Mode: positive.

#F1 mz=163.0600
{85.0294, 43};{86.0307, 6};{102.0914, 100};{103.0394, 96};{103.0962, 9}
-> Ion formula C6H11O5+; adduct and structure open. RT = 0.3 min.
Peak formulas, by exact mass: m/z 85.0294 C4H5O2+ loss of C2H6O3 | m/z 103.0394 C4H7O3+ loss of C2H4O2

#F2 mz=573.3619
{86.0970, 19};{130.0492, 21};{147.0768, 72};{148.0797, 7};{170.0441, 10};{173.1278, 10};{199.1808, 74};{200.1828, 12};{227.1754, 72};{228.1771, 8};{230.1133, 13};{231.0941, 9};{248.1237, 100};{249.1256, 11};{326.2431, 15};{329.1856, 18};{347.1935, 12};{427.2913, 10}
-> [M+H]+ of C26H48N6O8; a weak lead is CCC(C)C(NC(=O)C(N)CC(C)C)C(=O)NC(C(=O)NC(C(=O)NC(CCC(N)=O)C(=O)O)C(C)O)C(C)C or something close to it. RT = 2.8 min.
Ranked candidates for C26H48N6O8 [M+H]+: 0.25 CCC(C)C(NC(=O)C(N)CC(C)C)C(=O)NC(C(=O)NC(C(=O)NC(CCC(N)=O)C(=O)O)C(C)O)C(C)C | 0.75 none of these
Peak formulas, by exact mass: m/z 86.0970 C5H12N+ | m/z 130.0492 C5H8NO3+ | m/z 147.0768 C5H11N2O3+ | m/z 170.0441 C7H8NO4+ | m/z 173.1278 C8H17N2O2+ | m/z 199.1808 C11H23N2O+ | m/z 227.1754 C12H23N2O2+ | m/z 230.1133 C9H16N3O4+ | m/z 231.0941 C4H15N4O7+ | m/z 248.1237 C9H18N3O5+ | m/z 347.1935 C14H27N4O6+ | m/z 427.2913 C21H39N4O5+

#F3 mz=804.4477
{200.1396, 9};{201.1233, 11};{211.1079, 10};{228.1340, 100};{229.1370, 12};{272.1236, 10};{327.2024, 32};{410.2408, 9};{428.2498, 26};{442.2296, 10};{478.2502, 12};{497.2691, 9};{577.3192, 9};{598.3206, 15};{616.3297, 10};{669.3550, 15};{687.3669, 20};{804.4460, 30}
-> Ion C34H62N9O13+, likely [M+H]+ of C34H61N9O13; structure open. RT = 2.8 min.
Ranked candidates for C34H61N9O13 [M+H]+: 0.13 CC(NC(=O)C(NC(=O)C(CO)NC(=O)C(NC(=O)C(NC(=O)C(CCC(N)=O)NC(=O)C(N)C(C)C)C(C)C)C(C)O)C(C)O)C(=O)NC(C(=O)O)C(C)C (in silico) | 0.87 none of these
Peak formulas, by exact mass: m/z 200.1396 C9H18N3O2+ | m/z 201.1233 C9H17N2O3+ | m/z 211.1079 C10H15N2O3+ | m/z 228.1340 C10H18N3O3+ | m/z 272.1236 C11H18N3O5+ | m/z 577.3192 C24H45N6O10+ | m/z 616.3297 C26H46N7O10+ | m/z 687.3669 C29H51N8O11+ | m/z 804.4460 C34H62N9O13+ precursor

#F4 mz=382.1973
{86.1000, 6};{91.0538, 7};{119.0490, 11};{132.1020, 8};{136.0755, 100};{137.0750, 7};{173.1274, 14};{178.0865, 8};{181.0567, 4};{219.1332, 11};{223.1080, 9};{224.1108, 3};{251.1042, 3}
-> Ion C18H28N3O6+, likely [M+H]+ of C18H27N3O6; structure open. Class: Polypeptides. RT = 2.9 min.
Ranked candidates for C18H27N3O6 [M+H]+: 0.30 Tyr-Ser-Leu, CC(C)CC(NC(=O)C(CO)NC(=O)C(N)Cc1ccc(O)cc1)C(=O)O | 0.03 Tyr-Ser-Ile, CCC(C)C(NC(=O)C(CO)NC(=O)C(N)Cc1ccc(O)cc1)C(=O)O | 0.67 none of these
Peak formulas, by exact mass: m/z 91.0538 C7H7+ | m/z 119.0490 C8H7O+ | m/z 132.1020 C6H14NO2+ | m/z 136.0755 C8H10NO+ | m/z 178.0865 C10H12NO2+ | m/z 219.1332 C9H19N2O4+ | m/z 223.1080 C11H15N2O3+

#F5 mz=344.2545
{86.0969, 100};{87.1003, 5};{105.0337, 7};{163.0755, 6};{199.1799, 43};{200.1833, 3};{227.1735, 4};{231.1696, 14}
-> [M+H]+ of C17H33N3O4; a weak lead is Leu-Ile-Val, CCC(C)C(NC(=O)C(N)CC(C)C)C(=O)NC(C(=O)O)C(C)C or something close to it. RT = 3.0 min.
Ranked candidates for C17H33N3O4 [M+H]+: 0.18 Ile-Ile-Val, CCC(C)C(N)C(=O)NC(C(=O)NC(C(=O)O)C(C)C)C(C)CC | 0.07 Leu-Ile-Val, CCC(C)C(NC(=O)C(N)CC(C)C)C(=O)NC(C(=O)O)C(C)C | 0.07 Ile-Leu-Val, CCC(C)C(N)C(=O)NC(CC(C)C)C(=O)NC(C(=O)O)C(C)C | 0.05 Leu-Leu-Val, CC(C)CC(N)C(=O)NC(CC(C)C)C(=O)NC(C(=O)O)C(C)C | 0.63 none of these
Peak formulas, by exact mass: m/z 86.0969 C5H12N+ | m/z 105.0337 C7H5O+ | m/z 163.0755 C10H11O2+ | m/z 199.1799 C11H23N2O+ | m/z 231.1696 C11H23N2O3+

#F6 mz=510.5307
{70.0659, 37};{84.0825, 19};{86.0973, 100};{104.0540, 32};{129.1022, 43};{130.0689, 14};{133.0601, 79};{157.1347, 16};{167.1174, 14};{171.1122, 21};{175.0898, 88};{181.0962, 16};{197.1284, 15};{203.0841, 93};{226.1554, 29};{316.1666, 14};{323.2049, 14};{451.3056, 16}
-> By mass alone: 129.1022 C6H13N2O+. RT = 3.0 min

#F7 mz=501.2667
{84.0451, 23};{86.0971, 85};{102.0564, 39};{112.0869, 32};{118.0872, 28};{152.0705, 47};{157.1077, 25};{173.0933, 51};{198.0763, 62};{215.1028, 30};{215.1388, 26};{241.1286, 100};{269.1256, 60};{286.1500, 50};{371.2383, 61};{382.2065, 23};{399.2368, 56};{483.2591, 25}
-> By mass alone: 152.0705 C8H10NO2+, 112.0869 C5H10N3+, 86.0971 C5H12N+, 84.0451 C4H6NO+. RT = 3.2 min

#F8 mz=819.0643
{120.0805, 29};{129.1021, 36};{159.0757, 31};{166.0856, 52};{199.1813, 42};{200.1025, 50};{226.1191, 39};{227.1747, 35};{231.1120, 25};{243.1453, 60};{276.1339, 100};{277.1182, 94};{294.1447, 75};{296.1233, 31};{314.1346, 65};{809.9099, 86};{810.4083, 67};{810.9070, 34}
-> By mass alone: 129.1021 C6H13N2O+, 120.0805 C8H10N+. RT = 3.2 min

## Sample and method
Organism: Homo sapiens
Instrument: maXis
Sample metadata: material: milk feed; method: C18 RP-UHPLC, positive mode, Bruker maXis; clinical group: preterm infant
Title: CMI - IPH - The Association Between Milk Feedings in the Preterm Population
